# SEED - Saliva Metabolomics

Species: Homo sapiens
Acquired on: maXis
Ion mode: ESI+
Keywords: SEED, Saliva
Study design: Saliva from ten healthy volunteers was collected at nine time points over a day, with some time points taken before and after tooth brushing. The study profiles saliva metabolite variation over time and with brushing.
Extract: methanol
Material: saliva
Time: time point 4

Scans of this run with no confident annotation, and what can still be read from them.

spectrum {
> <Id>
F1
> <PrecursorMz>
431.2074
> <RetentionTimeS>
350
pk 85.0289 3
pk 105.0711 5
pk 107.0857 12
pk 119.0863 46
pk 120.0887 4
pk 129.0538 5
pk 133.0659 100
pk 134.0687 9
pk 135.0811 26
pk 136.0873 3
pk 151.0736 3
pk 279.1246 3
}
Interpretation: Best ion formula, uncertain: C24H31O7+. (p = 0.58)

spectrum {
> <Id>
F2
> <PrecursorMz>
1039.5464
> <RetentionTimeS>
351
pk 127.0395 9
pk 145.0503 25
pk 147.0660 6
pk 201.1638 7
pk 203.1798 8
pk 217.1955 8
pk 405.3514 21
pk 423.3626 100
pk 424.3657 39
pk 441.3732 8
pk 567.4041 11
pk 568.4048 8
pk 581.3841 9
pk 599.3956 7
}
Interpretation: Peaks explained: 423.3626 C30H47O+, 405.3514 C30H45+, 145.0503 C6H9O4+. [M+H]+ of C53H82O20; probably 3-Rha(1-2)Ara(1-2)GluA-22-DDMP Soyasaponenol B (NMR), CC1=C(O)C(=O)CC(OC2CC(C)(C)CC3C4=CCC5C6(C)CCC(OC7OC(C(=O)O)C(O)C(O)C7OC7OCC(O)C(O)C7OC7OC(C)C(O)C(O)C7O)C(C)(CO)C6CCC5(C)C4(C)CCC23C)O1 or a near isomer. Class: Organooxygen compounds. (p = 0.80).
Structure candidates for C53H82O20 [M+H]+, most likely first: 3-Rha(1-2)Ara(1-2)GluA-22-DDMP Soyasaponenol B (NMR), CC1=C(O)C(=O)CC(OC2CC(C)(C)CC3C4=CCC5C6(C)CCC(OC7OC(C(=O)O)C(O)C(O)C7OC7OCC(O)C(O)C7OC7OC(C)C(O)C(O)C7O)C(C)(CO)C6CCC5(C)C4(C)CCC23C)O1 (0.80); something else (0.20)

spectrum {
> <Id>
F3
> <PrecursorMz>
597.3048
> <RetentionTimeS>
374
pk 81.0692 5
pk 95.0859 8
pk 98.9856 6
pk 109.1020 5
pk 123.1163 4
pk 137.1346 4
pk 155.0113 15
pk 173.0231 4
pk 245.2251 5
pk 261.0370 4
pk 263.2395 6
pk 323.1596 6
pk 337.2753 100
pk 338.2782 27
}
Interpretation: Tentatively the lipid LPI 18:2 (C27H49O12P, [M+H]+). (p = 0.66)

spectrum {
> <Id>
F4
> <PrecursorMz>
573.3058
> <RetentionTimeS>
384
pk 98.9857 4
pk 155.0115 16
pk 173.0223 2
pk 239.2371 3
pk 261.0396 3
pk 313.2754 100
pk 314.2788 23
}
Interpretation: Fragment formulas: 313.2754 C19H37O3+, 155.0115 C3H8O5P+. Probably LPI 16:0, C25H49O12P, as [M+H]+. (p = 0.90)

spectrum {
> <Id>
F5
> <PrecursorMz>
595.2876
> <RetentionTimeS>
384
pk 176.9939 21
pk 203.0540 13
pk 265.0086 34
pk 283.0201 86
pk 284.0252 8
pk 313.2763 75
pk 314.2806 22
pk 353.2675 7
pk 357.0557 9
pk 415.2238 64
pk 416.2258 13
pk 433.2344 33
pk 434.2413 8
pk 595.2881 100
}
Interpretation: Probably LPI 16:0, C25H49O12P, as [M+Na]+. (p = 0.83)

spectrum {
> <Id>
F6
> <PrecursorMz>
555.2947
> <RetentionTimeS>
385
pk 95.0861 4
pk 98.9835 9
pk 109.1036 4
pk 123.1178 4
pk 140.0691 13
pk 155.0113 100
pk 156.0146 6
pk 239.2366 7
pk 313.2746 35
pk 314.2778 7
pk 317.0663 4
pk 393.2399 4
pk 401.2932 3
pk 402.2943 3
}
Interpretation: Probably LPI 16:0, C25H49O12P, as [M+H-H2O]+. (p = 0.73)

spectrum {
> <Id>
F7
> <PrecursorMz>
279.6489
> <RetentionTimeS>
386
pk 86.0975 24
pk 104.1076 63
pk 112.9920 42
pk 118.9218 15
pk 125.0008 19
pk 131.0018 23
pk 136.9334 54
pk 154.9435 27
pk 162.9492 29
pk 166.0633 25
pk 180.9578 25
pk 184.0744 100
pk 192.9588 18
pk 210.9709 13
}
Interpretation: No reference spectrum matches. Formula: undetermined.

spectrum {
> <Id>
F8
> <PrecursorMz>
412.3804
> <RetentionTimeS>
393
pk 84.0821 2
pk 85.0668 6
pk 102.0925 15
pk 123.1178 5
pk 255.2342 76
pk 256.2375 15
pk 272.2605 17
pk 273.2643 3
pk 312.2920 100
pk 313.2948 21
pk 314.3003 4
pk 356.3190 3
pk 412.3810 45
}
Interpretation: C25H50NO3+; most likely C25H49NO3 as [M+H]+. No structure assigned. Class: Fatty Acyls. (p = 0.89).
Structure candidates for C25H49NO3 [M+H]+, most likely first: CCCCCCCCCCCCCC(=O)OCCN1C(C)(C)CC(O)CC1(C)C (in silico) (0.18); something else (0.82)

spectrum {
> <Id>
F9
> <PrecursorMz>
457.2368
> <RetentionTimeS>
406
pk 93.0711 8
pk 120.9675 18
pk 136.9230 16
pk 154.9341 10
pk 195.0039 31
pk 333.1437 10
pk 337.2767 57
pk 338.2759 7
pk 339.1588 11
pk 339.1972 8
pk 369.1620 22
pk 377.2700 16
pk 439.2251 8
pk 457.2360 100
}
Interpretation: Best ion formula, uncertain: C21H39NaO7P+. (p = 0.52)

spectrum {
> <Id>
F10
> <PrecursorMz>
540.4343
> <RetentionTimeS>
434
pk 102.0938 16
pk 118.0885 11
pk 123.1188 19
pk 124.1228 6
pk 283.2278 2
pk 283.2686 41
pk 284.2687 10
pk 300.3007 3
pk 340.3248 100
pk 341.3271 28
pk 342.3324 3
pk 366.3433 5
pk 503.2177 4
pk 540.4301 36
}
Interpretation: Main product ions: 340.3248 C21H42NO2+, 123.1188 C9H15+, 118.0885 C5H12NO2+. C31H58NO6+; most likely C31H57NO6 as [M+H]+. No structure assigned. Class: Fatty Acyls. (p = 0.81).
Structure candidates for C31H57NO6 [M+H]+, most likely first: CCCCCCCCCCCCCCCC(=O)OCCN1C(C)(C)CC(OC(=O)CCC(=O)O)CC1(C)C (in silico) (0.23); something else (0.77)

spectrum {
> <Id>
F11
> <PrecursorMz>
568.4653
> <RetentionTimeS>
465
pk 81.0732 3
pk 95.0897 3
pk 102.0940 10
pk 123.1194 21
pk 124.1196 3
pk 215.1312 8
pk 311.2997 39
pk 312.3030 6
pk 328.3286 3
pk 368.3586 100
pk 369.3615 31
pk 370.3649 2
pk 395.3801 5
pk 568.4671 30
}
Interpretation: Best ion formula, uncertain: C33H62NO6+. A better scan would help confirm this. Some main peaks are unassigned, so the spectrum may be mixed.

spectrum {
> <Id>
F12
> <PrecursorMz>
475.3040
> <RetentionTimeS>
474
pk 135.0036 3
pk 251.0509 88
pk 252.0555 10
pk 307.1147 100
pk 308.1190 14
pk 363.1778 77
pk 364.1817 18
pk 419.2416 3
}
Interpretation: C28H44O4P+; most likely C28H43O4P as [M+H]+. No structure assigned. Some main peaks are unassigned, so the spectrum may be mixed.

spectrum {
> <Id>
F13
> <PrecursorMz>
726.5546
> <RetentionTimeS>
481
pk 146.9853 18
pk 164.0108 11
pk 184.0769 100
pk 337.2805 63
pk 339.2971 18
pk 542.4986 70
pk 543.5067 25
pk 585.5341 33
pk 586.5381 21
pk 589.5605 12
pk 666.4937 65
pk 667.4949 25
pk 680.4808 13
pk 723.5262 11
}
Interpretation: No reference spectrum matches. Formula: undetermined. Neutral losses: C2H8NO4P to 585.5341.

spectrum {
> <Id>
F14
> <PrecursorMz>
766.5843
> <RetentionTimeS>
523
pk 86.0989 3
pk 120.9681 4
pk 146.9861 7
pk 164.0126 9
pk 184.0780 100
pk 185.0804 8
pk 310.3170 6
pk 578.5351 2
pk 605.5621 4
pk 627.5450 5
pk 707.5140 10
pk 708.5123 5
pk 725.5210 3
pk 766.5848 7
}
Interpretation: Best ion formula, uncertain: C44H81NO7P+. Class: Glycerophospholipids. (p = 0.87)

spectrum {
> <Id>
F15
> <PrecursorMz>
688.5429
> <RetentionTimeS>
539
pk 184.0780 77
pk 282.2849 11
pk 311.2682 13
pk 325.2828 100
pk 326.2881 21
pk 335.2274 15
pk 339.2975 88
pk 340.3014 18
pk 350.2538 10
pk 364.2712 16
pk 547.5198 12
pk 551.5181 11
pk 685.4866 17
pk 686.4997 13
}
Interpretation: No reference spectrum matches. Formula: undetermined. Neutral losses: C2H8NO4P to 547.5198.

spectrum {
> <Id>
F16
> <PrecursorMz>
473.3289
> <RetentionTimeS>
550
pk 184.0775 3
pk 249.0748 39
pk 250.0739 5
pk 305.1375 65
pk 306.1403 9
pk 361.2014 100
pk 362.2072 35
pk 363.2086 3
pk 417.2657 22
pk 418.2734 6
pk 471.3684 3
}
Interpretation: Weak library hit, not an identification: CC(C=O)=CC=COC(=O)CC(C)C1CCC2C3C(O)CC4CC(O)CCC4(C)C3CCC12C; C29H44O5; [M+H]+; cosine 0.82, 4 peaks. Tentative formulas, best first: C29H45O5+ 0.59. If right, neutral C29H44O5, [M+H]+. Neutral losses: C4H8 to 417.2657.

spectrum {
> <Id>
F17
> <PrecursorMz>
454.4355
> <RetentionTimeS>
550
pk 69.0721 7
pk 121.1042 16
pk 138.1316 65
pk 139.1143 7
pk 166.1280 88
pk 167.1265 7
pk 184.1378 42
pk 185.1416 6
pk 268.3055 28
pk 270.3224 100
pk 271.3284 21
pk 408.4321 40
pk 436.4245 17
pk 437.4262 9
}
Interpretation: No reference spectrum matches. Formula: undetermined. Neutral losses: H2O to 436.4245, CH2O2 to 408.4321.

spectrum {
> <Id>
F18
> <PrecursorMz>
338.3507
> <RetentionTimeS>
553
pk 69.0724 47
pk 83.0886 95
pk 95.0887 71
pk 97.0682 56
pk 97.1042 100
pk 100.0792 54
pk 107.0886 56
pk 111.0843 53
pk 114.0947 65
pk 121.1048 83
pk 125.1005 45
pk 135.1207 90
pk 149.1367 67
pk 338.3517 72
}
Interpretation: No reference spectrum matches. Formula: undetermined.

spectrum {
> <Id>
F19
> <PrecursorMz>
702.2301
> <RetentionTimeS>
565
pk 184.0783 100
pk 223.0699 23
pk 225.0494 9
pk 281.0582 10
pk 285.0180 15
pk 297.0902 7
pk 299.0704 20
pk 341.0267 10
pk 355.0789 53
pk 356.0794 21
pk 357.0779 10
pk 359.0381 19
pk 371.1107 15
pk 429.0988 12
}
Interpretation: Likely siloxane background ion. (p = 0.95)

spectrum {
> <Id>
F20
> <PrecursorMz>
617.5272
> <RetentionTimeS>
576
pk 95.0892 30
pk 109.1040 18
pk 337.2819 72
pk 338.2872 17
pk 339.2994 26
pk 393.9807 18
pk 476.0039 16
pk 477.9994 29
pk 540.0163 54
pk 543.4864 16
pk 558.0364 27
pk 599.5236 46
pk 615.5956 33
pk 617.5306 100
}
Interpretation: Assigned ions: 599.5236 C38H67N2O3+, 339.2994 C20H39N2O2+. Best ion formula, uncertain: C38H69N2O4+.

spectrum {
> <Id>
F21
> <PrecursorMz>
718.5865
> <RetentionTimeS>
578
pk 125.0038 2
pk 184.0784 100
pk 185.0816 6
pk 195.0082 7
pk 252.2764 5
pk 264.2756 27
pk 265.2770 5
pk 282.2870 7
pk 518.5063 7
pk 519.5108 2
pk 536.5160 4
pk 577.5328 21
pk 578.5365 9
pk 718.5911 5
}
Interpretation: C40H80NO9+; most likely C40H79NO9 as [M+H]+. No structure assigned. Class: Fatty Acyls. A better scan would help confirm this. (p = 0.87)

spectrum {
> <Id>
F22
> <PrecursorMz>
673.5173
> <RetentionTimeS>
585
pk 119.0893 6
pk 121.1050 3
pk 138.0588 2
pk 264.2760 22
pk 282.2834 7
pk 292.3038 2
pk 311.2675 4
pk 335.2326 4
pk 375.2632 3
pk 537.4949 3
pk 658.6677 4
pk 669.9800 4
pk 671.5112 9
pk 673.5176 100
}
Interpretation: Best ion formula, uncertain: C38H74O7P+. This ion alone may not settle the call.

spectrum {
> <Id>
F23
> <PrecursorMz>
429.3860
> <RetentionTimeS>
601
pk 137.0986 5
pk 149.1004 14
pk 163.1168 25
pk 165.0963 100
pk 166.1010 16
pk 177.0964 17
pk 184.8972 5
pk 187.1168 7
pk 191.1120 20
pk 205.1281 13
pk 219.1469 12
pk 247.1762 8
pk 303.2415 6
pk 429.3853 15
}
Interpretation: Best ion formula, uncertain: C28H49N2O+. This spectrum alone may not be enough to confirm it. Some main peaks are unassigned, so the spectrum may be mixed.

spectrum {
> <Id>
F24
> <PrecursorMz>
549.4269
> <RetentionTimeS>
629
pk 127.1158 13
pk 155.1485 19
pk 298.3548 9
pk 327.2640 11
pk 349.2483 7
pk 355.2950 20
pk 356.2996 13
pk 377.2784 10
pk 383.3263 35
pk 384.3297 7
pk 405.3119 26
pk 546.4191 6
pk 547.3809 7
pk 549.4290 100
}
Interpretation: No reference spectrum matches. Tentative formulas, best first: C32H57N2O5+ 0.09.

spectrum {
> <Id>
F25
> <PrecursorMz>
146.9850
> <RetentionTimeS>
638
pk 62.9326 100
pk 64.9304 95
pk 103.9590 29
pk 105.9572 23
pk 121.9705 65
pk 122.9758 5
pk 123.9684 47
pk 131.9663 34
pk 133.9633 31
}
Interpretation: Likely inorganic or metal-containing ion. (p = 0.80)

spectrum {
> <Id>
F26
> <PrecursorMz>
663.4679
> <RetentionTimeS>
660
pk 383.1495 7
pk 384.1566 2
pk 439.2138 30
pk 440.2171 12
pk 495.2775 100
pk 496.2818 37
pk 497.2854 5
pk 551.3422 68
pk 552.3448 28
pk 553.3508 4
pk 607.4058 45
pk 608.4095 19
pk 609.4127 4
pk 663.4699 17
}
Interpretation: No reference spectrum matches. Tentative formulas, best first: C42H63O6+ 0.09. Neutral losses: C4H8 to 607.4058.

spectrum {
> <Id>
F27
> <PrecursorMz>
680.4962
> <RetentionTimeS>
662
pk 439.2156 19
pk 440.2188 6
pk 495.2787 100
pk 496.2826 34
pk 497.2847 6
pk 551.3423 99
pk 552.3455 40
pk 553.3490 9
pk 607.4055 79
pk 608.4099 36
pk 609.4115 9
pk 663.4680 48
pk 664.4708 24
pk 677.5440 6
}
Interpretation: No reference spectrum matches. Tentative formulas, best first: C35H70NO11+ 0.26; C48H62N3+ 0.11. Neutral losses: NH3 to 663.4680.

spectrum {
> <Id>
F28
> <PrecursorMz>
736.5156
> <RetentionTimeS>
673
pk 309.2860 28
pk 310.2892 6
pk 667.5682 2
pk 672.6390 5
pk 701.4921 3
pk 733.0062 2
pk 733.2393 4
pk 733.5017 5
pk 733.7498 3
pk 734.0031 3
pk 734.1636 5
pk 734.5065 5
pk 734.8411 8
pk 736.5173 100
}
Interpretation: Best ion formula, uncertain: C38H75NO10P+.

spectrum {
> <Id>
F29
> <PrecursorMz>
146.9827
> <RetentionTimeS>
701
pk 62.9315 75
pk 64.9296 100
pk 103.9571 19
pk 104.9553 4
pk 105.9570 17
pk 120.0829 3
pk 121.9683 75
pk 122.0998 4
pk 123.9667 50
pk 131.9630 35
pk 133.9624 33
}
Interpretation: Likely inorganic or metal-containing ion. (p = 0.80)
